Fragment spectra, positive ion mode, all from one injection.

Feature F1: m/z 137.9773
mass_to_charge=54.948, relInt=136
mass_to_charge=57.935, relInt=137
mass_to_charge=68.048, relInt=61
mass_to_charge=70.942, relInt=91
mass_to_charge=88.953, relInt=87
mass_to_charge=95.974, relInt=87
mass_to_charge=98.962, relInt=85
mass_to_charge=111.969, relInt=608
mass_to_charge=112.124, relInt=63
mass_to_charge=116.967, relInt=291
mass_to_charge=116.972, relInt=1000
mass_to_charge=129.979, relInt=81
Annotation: Reads as inorganic or metal-containing ion. Confidence 0.80. It comes off at 7.9 min.

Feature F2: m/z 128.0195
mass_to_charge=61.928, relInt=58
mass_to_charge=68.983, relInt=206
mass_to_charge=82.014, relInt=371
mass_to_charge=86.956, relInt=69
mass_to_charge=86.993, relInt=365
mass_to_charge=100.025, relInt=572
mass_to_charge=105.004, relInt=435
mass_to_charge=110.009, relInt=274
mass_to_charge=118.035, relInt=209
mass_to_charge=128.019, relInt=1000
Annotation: Likely magnesium adduct ion: MgC3H6NO3+. Confidence 0.56. It comes off at 8.0 min.

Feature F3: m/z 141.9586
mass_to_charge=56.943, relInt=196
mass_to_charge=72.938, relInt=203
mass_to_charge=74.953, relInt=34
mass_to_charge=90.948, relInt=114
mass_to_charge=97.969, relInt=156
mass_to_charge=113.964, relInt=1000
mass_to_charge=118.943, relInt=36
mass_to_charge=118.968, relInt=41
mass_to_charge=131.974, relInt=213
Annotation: Reads as inorganic or metal-containing ion. Confidence 0.80. It comes off at 7.9 min.

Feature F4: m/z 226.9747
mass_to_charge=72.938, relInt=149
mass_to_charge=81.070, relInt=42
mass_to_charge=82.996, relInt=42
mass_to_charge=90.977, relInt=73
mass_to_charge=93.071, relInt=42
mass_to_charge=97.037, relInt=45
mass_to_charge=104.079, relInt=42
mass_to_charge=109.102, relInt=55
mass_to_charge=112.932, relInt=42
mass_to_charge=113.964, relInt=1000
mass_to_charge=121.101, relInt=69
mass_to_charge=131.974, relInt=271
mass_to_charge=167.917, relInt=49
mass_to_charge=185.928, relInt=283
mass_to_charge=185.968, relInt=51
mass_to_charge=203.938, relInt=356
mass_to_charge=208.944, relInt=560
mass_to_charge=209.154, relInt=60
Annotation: Reads as inorganic or metal-containing ion. Confidence 0.80. It comes off at 7.8 min.

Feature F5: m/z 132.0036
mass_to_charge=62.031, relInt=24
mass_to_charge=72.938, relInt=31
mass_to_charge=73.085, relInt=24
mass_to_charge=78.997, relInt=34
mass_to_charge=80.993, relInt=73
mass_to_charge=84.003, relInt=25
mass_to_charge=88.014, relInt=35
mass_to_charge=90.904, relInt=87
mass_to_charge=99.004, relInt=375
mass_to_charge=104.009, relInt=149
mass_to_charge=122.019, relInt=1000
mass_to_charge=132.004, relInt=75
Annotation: Likely magnesium adduct ion: MgC4H5O2Na+. Confidence 0.51. It comes off at 8.1 min.

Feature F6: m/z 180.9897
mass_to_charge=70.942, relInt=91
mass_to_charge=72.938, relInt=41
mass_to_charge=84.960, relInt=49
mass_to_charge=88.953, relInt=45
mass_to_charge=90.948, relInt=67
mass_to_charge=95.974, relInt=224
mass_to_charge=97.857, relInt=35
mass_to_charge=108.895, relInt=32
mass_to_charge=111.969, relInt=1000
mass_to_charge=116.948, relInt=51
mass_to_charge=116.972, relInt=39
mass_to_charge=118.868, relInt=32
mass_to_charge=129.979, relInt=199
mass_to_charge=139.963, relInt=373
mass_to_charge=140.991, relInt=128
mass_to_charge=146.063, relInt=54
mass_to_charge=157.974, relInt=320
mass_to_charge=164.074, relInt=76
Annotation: Reads as inorganic or metal-containing ion. Confidence 0.80. It comes off at 7.8 min.

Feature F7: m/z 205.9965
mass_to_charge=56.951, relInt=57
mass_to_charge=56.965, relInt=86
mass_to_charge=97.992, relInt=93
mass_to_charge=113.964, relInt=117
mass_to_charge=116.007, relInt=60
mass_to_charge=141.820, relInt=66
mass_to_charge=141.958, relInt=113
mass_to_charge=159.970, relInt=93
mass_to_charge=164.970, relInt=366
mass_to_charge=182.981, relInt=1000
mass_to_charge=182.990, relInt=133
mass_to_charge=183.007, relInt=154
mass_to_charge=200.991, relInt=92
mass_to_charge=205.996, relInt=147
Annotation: Reads as inorganic or metal-containing ion. Confidence 0.80. It comes off at 7.8 min.

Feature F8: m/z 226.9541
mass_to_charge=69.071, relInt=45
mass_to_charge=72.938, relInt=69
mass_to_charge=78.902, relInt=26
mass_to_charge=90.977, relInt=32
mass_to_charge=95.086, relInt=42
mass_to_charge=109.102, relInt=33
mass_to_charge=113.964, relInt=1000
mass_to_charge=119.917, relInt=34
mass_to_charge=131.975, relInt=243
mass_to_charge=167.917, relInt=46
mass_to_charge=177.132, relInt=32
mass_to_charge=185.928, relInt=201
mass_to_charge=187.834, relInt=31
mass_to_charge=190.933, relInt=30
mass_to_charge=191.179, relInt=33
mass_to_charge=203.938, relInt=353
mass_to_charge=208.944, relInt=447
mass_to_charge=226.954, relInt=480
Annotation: Reads as inorganic or metal-containing ion. Confidence 0.80. It comes off at 8.1 min.

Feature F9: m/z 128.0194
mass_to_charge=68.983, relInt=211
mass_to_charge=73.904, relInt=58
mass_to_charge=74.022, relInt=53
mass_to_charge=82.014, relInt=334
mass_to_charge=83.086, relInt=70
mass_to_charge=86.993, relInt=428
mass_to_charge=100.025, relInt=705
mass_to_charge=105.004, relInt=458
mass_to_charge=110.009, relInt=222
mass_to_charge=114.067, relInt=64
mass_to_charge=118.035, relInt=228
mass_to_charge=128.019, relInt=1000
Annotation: Likely magnesium adduct ion: MgC3H6NO3+. Confidence 0.92. It comes off at 8.3 min.

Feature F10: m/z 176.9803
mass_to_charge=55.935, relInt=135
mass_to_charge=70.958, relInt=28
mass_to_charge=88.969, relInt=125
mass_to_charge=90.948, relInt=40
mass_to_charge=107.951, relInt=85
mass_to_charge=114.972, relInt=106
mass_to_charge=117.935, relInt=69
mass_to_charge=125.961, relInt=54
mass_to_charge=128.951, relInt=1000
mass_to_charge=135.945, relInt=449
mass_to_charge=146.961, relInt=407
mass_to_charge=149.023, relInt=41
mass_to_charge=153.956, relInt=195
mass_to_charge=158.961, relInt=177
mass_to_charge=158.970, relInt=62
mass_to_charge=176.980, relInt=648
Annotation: Reads as inorganic or metal-containing ion. Confidence 0.80. It comes off at 7.8 min.

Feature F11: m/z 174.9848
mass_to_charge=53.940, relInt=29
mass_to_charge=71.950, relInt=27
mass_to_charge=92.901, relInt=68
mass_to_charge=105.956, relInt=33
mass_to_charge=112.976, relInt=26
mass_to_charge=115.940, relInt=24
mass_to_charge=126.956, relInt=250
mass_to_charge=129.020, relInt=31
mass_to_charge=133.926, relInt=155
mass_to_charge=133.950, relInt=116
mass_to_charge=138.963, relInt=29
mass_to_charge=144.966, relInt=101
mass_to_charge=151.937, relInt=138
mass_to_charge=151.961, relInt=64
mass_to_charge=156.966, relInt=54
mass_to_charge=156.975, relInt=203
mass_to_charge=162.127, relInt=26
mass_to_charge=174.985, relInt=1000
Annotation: Reads as inorganic or metal-containing ion. Confidence 0.80. It comes off at 8.3 min.

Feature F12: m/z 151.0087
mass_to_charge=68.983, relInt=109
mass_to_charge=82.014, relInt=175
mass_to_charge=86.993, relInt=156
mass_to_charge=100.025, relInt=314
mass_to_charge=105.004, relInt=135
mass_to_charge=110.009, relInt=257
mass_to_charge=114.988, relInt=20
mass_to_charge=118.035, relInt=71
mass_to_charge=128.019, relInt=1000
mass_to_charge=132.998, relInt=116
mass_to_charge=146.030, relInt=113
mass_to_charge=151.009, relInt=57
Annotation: Likely magnesium adduct ion: MgC3H6NO3Na+. Confidence 0.81. It comes off at 7.8 min.

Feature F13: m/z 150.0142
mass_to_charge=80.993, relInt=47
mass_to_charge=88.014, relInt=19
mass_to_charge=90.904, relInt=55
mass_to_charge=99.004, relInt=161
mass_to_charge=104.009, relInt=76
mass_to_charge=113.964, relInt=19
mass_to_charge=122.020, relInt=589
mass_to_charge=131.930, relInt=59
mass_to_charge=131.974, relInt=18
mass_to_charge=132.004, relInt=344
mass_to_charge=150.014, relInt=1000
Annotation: Losses from the precursor: H2O to 132.004, CO to 122.020, CH2O2 to 104.009. No formula scored well. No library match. It comes off at 8.3 min.

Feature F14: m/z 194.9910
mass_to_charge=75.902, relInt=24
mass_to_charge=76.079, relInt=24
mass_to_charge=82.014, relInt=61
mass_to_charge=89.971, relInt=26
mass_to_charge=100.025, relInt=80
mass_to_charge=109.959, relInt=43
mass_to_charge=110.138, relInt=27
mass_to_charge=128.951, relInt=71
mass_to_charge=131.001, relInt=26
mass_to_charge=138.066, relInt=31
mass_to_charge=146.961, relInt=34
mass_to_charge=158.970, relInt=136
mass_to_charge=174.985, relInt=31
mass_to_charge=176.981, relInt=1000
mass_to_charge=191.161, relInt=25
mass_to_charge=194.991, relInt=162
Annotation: Reads as inorganic or metal-containing ion. Confidence 0.80. It comes off at 8.0 min.

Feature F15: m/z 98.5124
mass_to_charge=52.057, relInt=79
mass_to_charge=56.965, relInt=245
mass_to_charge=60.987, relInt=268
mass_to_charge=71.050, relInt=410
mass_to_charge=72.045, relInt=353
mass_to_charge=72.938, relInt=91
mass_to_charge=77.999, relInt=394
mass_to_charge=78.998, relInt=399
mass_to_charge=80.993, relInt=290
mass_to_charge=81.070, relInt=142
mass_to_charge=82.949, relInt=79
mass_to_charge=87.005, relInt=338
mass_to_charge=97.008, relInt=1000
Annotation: No formula scored well. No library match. It comes off at 8.0 min.

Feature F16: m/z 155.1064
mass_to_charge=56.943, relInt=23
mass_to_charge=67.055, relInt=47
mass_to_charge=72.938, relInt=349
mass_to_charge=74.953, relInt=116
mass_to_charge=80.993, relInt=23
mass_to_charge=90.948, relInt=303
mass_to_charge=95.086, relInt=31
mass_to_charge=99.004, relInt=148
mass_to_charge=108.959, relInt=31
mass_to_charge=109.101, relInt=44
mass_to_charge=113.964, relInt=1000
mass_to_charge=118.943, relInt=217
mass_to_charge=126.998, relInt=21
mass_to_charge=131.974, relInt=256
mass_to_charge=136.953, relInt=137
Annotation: Ion formula probably C9H15O2+. The call may need more than this one scan. Much of the strong signal is not assigned to this ion. It comes off at 7.8 min.

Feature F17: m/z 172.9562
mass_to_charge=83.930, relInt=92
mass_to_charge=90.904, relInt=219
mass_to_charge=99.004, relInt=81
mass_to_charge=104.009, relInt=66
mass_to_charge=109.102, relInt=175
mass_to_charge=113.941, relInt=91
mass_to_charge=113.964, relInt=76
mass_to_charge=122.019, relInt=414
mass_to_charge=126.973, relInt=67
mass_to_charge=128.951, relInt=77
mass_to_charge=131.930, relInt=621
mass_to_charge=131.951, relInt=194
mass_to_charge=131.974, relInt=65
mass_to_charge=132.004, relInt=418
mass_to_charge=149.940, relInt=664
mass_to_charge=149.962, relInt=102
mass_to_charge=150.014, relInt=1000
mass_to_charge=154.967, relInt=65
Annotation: Reads as inorganic or metal-containing ion. Confidence 0.80. It comes off at 7.8 min.

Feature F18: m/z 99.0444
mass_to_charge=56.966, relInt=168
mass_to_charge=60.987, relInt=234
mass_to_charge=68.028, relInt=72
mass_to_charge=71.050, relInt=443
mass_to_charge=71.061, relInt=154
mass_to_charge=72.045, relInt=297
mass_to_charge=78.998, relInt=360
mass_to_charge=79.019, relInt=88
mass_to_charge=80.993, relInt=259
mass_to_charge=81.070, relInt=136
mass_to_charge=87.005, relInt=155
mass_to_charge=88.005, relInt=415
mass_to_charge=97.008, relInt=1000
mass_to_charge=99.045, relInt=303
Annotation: Losses from the precursor: CO to 71.050. No formula scored well. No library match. It comes off at 8.2 min.

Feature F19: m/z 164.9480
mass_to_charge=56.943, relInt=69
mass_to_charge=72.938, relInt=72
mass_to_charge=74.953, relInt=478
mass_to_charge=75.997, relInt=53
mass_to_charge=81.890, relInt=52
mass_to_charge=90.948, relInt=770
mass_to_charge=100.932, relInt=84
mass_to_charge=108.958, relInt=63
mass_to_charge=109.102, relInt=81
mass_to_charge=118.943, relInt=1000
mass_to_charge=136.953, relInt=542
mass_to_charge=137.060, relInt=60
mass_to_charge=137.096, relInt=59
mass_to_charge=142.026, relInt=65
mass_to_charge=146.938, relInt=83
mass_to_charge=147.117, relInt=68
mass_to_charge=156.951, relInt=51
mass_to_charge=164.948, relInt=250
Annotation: Reads as inorganic or metal-containing ion. Confidence 0.80. It comes off at 8.3 min.

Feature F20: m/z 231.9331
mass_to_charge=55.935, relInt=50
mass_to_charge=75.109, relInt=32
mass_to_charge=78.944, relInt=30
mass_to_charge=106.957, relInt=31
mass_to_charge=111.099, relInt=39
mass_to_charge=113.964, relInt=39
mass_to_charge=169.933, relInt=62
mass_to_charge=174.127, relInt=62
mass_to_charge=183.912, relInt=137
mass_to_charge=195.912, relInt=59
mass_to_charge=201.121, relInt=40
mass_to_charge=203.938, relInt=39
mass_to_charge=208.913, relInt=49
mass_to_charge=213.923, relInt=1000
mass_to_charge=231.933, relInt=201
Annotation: Reads as inorganic or metal-containing ion. Confidence 0.80. It comes off at 7.8 min.

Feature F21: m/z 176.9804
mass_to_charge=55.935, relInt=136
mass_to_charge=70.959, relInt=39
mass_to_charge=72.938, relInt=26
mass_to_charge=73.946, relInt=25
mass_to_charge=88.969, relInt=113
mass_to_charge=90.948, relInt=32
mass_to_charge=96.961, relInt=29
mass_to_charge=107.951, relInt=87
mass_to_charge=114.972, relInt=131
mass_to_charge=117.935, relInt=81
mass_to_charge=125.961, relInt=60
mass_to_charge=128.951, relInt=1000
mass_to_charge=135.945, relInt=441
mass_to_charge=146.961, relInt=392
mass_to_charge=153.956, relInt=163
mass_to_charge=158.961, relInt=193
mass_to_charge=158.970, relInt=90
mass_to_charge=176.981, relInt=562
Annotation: Reads as inorganic or metal-containing ion. Confidence 0.80. It comes off at 8.3 min.

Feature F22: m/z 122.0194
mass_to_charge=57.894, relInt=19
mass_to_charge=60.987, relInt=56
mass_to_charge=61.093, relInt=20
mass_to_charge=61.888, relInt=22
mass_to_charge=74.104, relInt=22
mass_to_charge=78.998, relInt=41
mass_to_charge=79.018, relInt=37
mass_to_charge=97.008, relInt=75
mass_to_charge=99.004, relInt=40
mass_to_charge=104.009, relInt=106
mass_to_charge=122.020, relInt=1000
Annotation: Losses from the precursor: H2O to 104.009. No formula scored well. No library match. It comes off at 8.1 min.

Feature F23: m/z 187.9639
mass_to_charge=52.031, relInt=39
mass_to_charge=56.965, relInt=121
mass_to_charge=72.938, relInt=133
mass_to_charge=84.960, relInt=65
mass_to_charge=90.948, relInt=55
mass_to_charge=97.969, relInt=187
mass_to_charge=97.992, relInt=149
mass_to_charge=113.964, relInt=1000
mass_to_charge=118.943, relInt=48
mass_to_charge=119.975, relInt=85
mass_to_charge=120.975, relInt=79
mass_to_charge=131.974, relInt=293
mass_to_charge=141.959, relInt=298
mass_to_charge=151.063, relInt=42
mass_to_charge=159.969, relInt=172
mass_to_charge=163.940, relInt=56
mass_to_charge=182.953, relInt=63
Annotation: Reads as inorganic or metal-containing ion. Confidence 0.80. It comes off at 8.2 min.

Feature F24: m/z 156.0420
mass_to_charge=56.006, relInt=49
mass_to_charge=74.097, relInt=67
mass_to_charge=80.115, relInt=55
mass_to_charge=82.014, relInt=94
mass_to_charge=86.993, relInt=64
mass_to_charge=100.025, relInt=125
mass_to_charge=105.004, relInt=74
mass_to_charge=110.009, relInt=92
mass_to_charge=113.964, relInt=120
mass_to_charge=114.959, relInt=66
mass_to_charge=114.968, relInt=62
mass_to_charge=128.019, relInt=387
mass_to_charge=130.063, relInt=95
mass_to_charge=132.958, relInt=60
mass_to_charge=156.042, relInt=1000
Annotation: Reads as inorganic or metal-containing ion. A better scan would help confirm this. Confidence 0.77. It comes off at 8.0 min.

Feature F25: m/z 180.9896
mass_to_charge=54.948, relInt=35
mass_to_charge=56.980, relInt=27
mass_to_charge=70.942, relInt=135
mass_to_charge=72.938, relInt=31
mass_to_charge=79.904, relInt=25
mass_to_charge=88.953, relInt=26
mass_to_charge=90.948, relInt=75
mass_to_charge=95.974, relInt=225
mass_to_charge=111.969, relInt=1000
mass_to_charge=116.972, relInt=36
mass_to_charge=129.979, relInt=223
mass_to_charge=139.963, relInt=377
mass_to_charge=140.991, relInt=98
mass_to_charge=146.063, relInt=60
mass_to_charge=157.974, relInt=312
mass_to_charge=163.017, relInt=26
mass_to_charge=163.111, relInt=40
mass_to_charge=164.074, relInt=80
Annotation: Reads as inorganic or metal-containing ion. Confidence 0.80. It comes off at 8.3 min.

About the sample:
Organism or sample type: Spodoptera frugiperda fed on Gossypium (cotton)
Instrument: Q Exactive
Preparation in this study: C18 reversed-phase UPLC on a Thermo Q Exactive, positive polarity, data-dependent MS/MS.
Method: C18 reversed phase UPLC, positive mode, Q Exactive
Material: larval faeces
Data set: Massive Cotton pos gutcontent faeces
